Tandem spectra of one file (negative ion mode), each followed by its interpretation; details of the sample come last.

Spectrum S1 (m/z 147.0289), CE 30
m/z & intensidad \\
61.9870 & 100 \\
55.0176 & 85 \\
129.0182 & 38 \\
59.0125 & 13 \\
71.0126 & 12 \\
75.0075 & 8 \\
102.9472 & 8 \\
Best ion formula, uncertain: C5H7O5-. Retention 1.9 min.
Fragment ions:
  55.0176 C3H3O- (C2H4O4 lost)
  59.0125 C2H3O2- (C3H4O3 lost)
  71.0126 C3H3O2- (C2H4O3 lost)
  75.0075 C2H3O3- (C3H4O2 lost)
  129.0182 C5H5O4- (H2O lost)

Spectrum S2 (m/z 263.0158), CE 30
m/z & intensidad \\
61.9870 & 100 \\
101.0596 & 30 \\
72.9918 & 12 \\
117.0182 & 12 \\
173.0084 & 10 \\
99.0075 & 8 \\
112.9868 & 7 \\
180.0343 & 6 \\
Best ion formula, uncertain: C7H7N2O9-. Retention 1.9 min.
Fragment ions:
  72.9918 C2HO3- (C5H6N2O6 lost)
  99.0075 C4H3O3- (C3H4N2O6 lost)
  112.9868 C4HO4- (C3H6N2O5 lost)
  117.0182 C4H5O4- (C3H2N2O5 lost)
  173.0084 C6H5O6- (CH2N2O3 lost)

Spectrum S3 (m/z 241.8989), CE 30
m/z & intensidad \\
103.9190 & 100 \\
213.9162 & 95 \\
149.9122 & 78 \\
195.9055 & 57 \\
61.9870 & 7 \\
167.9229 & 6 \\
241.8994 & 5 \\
Reads as inorganic or metal-containing ion. Retention 1.9 min.

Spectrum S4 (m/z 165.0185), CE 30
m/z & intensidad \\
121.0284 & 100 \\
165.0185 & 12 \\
Best ion formula, uncertain: C8H5O4-. Retention 2.0 min.
Fragment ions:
  121.0284 C7H5O2- (CO2 lost)
  165.0185 C8H5O4- precursor

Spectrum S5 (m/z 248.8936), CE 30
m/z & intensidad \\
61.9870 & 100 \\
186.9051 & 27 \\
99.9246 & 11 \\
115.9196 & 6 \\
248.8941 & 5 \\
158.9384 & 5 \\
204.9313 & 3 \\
Reads as inorganic or metal-containing ion. Retention 2.0 min.

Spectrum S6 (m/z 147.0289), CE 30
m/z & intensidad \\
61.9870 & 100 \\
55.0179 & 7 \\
Best ion formula, uncertain: C5H7O5-. This scan alone may not settle the call. Some main peaks are unassigned, so the spectrum may be mixed. The spectrum may be mixed. Retention 2.0 min.

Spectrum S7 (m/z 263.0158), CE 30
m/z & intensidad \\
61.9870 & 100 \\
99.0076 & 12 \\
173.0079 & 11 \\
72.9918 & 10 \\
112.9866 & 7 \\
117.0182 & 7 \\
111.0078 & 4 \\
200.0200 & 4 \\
Best ion formula, uncertain: C7H7N2O9-. Retention 2.0 min.
Fragment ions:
  72.9918 C2HO3- (C5H6N2O6 lost)
  99.0076 C4H3O3- (C3H4N2O6 lost)
  111.0078 C5H3O3- (C2H4N2O6 lost)
  112.9866 C4HO4- (C3H6N2O5 lost)
  117.0182 C4H5O4- (C3H2N2O5 lost)
  173.0079 C6H5O6- (CH2N2O3 lost)

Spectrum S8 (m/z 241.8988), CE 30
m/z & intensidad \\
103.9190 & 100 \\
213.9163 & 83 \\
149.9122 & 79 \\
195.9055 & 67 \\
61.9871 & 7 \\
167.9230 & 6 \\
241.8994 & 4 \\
Reads as inorganic or metal-containing ion. Retention 2.0 min.

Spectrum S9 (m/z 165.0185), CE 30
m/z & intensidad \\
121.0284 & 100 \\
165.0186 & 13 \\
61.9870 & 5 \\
Best ion formula, uncertain: C8H5O4-. Retention 2.0 min.
Fragment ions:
  121.0284 C7H5O2- (CO2 lost)
  165.0186 C8H5O4- precursor

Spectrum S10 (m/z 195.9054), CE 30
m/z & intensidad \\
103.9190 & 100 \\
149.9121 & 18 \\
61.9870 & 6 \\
Reads as inorganic or metal-containing ion. Retention 2.0 min.

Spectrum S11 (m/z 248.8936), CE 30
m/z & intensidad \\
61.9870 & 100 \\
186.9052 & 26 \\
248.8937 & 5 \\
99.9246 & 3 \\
Reads as inorganic or metal-containing ion. Retention 2.0 min.

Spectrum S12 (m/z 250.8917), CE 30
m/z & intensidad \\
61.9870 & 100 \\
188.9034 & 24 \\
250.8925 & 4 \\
Reads as inorganic or metal-containing ion. Retention 2.0 min.

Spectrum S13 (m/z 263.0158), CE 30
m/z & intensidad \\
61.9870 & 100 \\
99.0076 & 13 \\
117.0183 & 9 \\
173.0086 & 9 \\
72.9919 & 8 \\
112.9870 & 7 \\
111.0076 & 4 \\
Best ion formula, uncertain: C7H7N2O9-. Retention 2.1 min.
Fragment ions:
  72.9919 C2HO3- (C5H6N2O6 lost)
  99.0076 C4H3O3- (C3H4N2O6 lost)
  112.9870 C4HO4- (C3H6N2O5 lost)
  117.0183 C4H5O4- (C3H2N2O5 lost)
  173.0086 C6H5O6- (CH2N2O3 lost)

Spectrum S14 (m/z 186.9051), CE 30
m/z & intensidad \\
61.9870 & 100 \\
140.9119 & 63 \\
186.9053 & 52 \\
Reads as inorganic or metal-containing ion. Retention 2.1 min.

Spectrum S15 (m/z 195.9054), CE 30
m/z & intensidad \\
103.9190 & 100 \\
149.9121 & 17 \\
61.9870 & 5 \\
Reads as inorganic or metal-containing ion. Retention 2.1 min.

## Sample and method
Sample origin: Arabidopsis thaliana
Acquired on: Thermo Q Exactive HF hybrid Orbitrap
Preparation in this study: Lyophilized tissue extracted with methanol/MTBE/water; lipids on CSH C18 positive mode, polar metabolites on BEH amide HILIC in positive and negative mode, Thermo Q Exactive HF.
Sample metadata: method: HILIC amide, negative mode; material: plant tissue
Study: Arabidopsis Nit1 knockout metabolomics
